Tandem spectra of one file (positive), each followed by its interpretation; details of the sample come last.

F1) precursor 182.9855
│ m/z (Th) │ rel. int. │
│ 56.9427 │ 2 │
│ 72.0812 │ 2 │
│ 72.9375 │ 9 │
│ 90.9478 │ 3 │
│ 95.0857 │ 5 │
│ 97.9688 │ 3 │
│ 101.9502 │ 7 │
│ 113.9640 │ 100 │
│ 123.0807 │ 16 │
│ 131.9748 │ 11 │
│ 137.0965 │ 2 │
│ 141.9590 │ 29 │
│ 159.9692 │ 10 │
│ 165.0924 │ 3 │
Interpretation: Reads as inorganic or metal-containing ion. RT = 325 s

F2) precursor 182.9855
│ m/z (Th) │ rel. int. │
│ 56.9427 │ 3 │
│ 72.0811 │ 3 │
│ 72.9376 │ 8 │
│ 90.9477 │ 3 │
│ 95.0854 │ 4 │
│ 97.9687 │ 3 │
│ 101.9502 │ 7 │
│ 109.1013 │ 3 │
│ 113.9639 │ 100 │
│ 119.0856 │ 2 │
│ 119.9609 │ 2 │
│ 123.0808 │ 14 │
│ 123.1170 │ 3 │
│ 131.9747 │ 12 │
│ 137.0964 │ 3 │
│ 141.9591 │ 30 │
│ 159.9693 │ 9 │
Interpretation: Reads as inorganic or metal-containing ion. RT = 320 s

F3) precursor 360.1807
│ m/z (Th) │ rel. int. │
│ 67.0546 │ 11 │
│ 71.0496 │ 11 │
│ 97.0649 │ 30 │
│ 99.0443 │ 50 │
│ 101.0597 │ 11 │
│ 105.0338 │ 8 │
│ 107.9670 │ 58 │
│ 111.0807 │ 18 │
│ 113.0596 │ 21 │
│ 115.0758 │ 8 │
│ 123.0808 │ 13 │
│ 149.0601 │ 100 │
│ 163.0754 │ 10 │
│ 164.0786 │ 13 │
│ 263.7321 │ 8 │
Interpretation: Tentative composition C20H26NO5+. RT = 317 s.
Annotated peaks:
67.0546 = C5H7+
71.0496 = C4H7O+
97.0649 = C6H9O+
99.0443 = C5H7O2+
101.0597 = C5H9O2+
105.0338 = C7H5O+
111.0807 = C7H11O+
113.0596 = C6H9O2+
115.0758 = C6H11O2+
123.0808 = C8H11O+
149.0601 = C9H9O2+
163.0754 = C10H11O2+ (C10H15NO3 lost)

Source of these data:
Organism: Homo sapiens
MS platform: Q Exactive
Study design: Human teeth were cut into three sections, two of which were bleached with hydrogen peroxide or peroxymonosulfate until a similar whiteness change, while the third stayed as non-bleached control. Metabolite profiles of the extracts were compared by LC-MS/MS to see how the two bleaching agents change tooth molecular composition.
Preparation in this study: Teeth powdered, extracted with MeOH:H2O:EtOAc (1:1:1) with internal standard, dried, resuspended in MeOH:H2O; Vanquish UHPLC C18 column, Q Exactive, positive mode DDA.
Treatment: hydrogen peroxide bleaching
Method: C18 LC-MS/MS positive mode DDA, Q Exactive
Material: tooth crown (enamel and dentin)
Dataset: phase 3 300 human teeth samples
MassIVE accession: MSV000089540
